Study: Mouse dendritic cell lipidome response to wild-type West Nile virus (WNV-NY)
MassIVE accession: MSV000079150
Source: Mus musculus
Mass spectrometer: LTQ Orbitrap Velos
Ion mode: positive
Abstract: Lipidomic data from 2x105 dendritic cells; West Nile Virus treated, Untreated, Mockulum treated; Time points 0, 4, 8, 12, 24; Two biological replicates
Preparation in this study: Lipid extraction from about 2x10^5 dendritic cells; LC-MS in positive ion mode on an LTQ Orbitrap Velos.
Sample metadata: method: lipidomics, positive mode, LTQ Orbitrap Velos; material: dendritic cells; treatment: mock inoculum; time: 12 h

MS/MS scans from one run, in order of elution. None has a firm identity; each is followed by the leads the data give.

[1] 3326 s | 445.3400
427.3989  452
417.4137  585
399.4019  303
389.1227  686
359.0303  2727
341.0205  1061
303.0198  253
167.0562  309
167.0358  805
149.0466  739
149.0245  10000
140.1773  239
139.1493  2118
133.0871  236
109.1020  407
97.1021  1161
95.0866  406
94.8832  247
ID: By mass alone: 139.1493 C10H19+, 97.1021 C7H13+.

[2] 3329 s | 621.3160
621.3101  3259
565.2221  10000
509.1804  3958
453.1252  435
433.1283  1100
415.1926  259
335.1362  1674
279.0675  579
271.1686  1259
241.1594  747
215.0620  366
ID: Composition C33H51O7P2+; not identified further. This scan alone may not settle the call. Some main peaks are unassigned, so the spectrum may be mixed.

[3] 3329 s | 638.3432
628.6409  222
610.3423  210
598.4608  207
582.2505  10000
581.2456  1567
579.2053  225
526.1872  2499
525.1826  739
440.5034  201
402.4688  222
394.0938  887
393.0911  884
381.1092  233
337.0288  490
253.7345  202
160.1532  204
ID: Composition C33H54NO7P2+; not identified further. This ion alone may not settle the call. Some main peaks are unassigned, so the spectrum may be mixed.

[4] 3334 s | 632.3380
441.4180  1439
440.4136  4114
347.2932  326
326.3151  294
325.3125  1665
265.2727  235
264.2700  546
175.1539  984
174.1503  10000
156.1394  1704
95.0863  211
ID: Ranked ion formulas (unconfirmed): C29H56KNO9P+ (score 0.15, explains 67%). By mass alone: 174.1503 C9H20NO2+, 156.1394 C9H18NO+.

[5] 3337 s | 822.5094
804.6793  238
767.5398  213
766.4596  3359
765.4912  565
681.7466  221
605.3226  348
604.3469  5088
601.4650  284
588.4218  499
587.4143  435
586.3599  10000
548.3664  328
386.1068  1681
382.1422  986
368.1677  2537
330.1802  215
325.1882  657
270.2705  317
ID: C48H69N3NaO7+; most likely C48H69N3O7 as [M+Na]+. No structure assigned. This scan alone may not settle the call. Estimated probability 0.83.
Annotated peaks: 765.4912: C48H65N2O6+ (loss of H4NNaO); 604.3469: C38H47NNaO4+; 587.4143: C39H55O4+; 586.3599: C38H47N2NaO2+•; 386.1068: C23H16NO5+; 382.1422: C20H20N3O5+; 368.1677: C25H22NO2+
Structure candidates for C48H69N3O7 [M+Na]+, most likely first: CC(C)(C)c1cc(Cn2c(=O)n(Cc3cc(C(C)(C)C)c(O)c(C(C)(C)C)c3)c(=O)n(Cc3cc(C(C)(C)C)c(O)c(C(C)(C)CO)c3)c2=O)cc(C(C)(C)C)c1O (in silico): 0.05; CC(C)(C)c1cc(Cn2c(=O)n(Cc3cc(C(C)(C)C)c(O)c(C(C)(C)C)c3)c(=O)n(C(O)c3cc(C(C)(C)C)c(O)c(C(C)(C)C)c3)c2=O)cc(C(C)(C)C)c1O (in silico): 0.03; CC(C)(C)c1cc(Cn2c(=O)n(Cc3cc(C(C)(C)C)c(O)c(C(C)(C)C)c3)c(=O)n(Cc3cc(C(C)(C)C)c(O)c(C(C)(C)C)c3O)c2=O)cc(C(C)(C)C)c1O (in silico): 0.03; something else: 0.89

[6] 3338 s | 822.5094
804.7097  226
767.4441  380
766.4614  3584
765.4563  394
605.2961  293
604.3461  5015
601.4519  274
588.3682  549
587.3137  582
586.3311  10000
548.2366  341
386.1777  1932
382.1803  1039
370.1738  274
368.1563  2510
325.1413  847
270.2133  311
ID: C48H69N3NaO7+; most likely C48H69N3O7 as [M+Na]+. No structure assigned. This scan alone may not settle the call. Estimated probability 0.83.
Annotated peaks: 604.3461: C38H47NNaO4+; 587.3137: C33H44N2NaO6+; 386.1777: C25H24NO3+; 325.1413: C15H21N2O6+
Structure candidates for C48H69N3O7 [M+Na]+, most likely first: CC(C)(C)c1cc(Cn2c(=O)n(Cc3cc(C(C)(C)C)c(O)c(C(C)(C)C)c3)c(=O)n(Cc3cc(C(C)(C)C)c(O)c(C(C)(C)CO)c3)c2=O)cc(C(C)(C)C)c1O (in silico): 0.05; CC(C)(C)c1cc(Cn2c(=O)n(Cc3cc(C(C)(C)C)c(O)c(C(C)(C)C)c3)c(=O)n(C(O)c3cc(C(C)(C)C)c(O)c(C(C)(C)C)c3)c2=O)cc(C(C)(C)C)c1O (in silico): 0.03; CC(C)(C)c1cc(Cn2c(=O)n(Cc3cc(C(C)(C)C)c(O)c(C(C)(C)C)c3)c(=O)n(Cc3cc(C(C)(C)C)c(O)c(C(C)(C)C)c3O)c2=O)cc(C(C)(C)C)c1O (in silico): 0.03; something else: 0.89

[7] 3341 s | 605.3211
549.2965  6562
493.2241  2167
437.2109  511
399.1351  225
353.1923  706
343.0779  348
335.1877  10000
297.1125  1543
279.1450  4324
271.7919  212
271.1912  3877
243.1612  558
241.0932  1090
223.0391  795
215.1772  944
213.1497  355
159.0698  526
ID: Composition C33H51O6P2+; not identified further. This scan alone may not settle the call.

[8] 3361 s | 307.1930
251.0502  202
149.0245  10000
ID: C18H27O4+; most likely C18H26O4 as [M+H]+. No structure assigned. Class: Benzene and substituted derivatives. Estimated probability 0.99.
Annotated peaks: 149.0245: C8H5O3+
Structure candidates for C18H26O4 [M+H]+, most likely first: Dipentyl phthalate, CCCCCOC(=O)c1ccccc1C(=O)OCCCCC: 0.30; Diisopentyl phthalate, CC(C)CCOC(=O)c1ccccc1C(=O)OCCC(C)C: 0.04; 1-O-butyl 2-O-hexyl benzene-1,2-dicarboxylate, CCCCCCOC(=O)c1ccccc1C(=O)OCCCC: 0.03; something else: 0.63

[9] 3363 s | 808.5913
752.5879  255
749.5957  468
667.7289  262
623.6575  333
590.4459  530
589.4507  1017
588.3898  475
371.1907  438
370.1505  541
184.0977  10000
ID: A weak lead: PC 38:5, C46H82NO8P, [M+H]+. Estimated probability 0.51.
Annotated peaks: 184.0977: C9H14NO3+

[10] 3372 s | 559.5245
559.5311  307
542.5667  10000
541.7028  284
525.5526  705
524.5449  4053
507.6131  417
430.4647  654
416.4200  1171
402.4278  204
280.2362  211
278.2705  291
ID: Tentative composition C36H67N2O2+. This scan alone may not settle the call. Some main peaks are unassigned, so the spectrum may be mixed.

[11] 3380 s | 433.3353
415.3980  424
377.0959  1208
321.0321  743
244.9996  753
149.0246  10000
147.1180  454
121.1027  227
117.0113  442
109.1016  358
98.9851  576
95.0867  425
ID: Ranked ion formulas (unconfirmed): C27H45O4+ (score 0.77, explains 49%). The first would be C27H44O4 as [M+H]+. If C27H45O4+: main product ions: 149.0246 C8H5O3+, 147.1180 C11H15+, 95.0867 C7H11+.

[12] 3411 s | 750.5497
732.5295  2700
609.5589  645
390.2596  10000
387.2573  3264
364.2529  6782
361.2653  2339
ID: Composition C43H77NO7P+; not identified further. Class: Glycerophospholipids. This scan alone may not settle the call. Estimated probability 0.95.
Annotated peaks: 387.2573: C24H35O4+; 361.2653: C22H35NO3+•

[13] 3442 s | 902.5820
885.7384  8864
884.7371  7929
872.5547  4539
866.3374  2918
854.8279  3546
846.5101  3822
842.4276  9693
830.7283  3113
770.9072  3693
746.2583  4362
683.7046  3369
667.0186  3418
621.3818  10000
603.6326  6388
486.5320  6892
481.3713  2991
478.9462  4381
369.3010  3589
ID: Tentative composition C47H85NO13P+. This ion alone may not settle the call.

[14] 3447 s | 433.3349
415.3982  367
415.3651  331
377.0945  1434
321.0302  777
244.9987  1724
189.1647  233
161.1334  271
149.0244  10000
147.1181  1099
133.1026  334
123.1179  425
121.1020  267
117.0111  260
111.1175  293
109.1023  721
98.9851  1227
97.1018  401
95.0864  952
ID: Ranked ion formulas (unconfirmed): C27H45O4+ (score 0.43, explains 64%). By mass alone: 147.1181 C11H15+, 109.1023 C8H13+, 95.0864 C7H11+.

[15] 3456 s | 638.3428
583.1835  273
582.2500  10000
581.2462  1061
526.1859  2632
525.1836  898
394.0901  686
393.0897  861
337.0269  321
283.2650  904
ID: Composition C33H54NO7P2+; not identified further. This ion alone may not settle the call. Some main peaks are unassigned, so the spectrum may be mixed.

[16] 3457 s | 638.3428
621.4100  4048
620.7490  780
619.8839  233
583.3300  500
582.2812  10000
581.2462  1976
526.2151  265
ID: Tentative composition C33H54NO7P2+. This ion alone may not settle the call. Estimated probability 0.88.
Annotated peaks: 582.2812: C29H46NO7P2+ (loss of C4H8)

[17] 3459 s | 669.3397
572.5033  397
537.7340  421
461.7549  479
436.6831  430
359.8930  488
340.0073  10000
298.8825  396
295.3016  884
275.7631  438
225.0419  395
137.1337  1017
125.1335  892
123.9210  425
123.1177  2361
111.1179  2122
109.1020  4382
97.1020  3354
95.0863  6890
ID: By mass alone: 137.1337 C10H17+, 125.1335 C9H17+, 123.1177 C9H15+, 111.1179 C8H15+, 109.1020 C8H13+, 97.1020 C7H13+, 95.0863 C7H11+.

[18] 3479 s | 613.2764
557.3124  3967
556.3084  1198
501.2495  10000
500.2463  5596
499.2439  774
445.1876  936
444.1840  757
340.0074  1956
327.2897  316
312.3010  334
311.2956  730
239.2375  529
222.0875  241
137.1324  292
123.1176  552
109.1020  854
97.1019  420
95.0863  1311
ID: By mass alone: 123.1176 C9H15+, 109.1020 C8H13+, 95.0863 C7H11+.

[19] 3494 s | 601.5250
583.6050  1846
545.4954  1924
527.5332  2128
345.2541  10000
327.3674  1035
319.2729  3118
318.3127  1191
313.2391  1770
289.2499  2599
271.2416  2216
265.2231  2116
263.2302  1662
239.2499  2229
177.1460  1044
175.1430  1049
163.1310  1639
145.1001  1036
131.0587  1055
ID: Tentative composition C39H69O4+.

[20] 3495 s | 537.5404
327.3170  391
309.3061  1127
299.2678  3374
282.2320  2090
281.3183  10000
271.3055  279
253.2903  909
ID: Composition C34H69N2O2+; not identified further. This scan alone may not settle the call.

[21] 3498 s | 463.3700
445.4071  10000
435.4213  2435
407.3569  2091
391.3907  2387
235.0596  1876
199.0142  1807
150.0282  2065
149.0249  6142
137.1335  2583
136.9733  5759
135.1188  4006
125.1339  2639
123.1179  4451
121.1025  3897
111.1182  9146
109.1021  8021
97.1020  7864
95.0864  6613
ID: By mass alone: 137.1335 C10H17+, 125.1339 C9H17+, 123.1179 C9H15+, 121.1025 C9H13+, 111.1182 C8H15+, 109.1021 C8H13+, 97.1020 C7H13+, 95.0864 C7H11+.

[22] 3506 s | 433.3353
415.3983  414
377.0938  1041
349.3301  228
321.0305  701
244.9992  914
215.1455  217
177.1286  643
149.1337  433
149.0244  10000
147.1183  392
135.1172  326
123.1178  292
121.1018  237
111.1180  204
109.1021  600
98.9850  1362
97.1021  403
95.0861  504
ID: Ranked ion formulas (unconfirmed): C27H45O4+ (score 0.45, explains 59%). By mass alone: 109.1021 C8H13+, 95.0861 C7H11+.

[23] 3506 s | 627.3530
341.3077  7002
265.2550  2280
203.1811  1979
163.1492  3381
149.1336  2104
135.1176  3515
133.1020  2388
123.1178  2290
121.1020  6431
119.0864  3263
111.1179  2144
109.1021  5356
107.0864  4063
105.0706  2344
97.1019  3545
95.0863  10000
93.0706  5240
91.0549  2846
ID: Ranked ion formulas (unconfirmed): C43H47O4+ (score 0.21, explains 100%); C31H51N2O11+ (score 0.13, explains 100%). By mass alone: 163.1492 C12H19+, 149.1336 C11H17+, 135.1176 C10H15+, 133.1020 C10H13+, 123.1178 C9H15+, 121.1020 C9H13+, 119.0864 C9H11+, 111.1179 C8H15+, 109.1021 C8H13+, 107.0864 C8H11+, 105.0706 C8H9+, 97.1019 C7H13+, 95.0863 C7H11+, 93.0706 C7H9+, 91.0549 C7H7+. Often a marker: 91.0549 (benzyl or tropylium); isomers are possible.

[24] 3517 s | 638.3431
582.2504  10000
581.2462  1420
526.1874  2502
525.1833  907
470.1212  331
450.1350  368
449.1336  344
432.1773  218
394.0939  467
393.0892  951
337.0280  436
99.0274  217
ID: Composition C33H54NO7P2+; not identified further. This ion alone may not settle the call. Some main peaks are unassigned, so the spectrum may be mixed.

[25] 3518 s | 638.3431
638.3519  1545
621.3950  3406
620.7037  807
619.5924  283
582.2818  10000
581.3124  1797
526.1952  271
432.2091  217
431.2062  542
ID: Tentative composition C33H54NO7P2+. This ion alone may not settle the call.
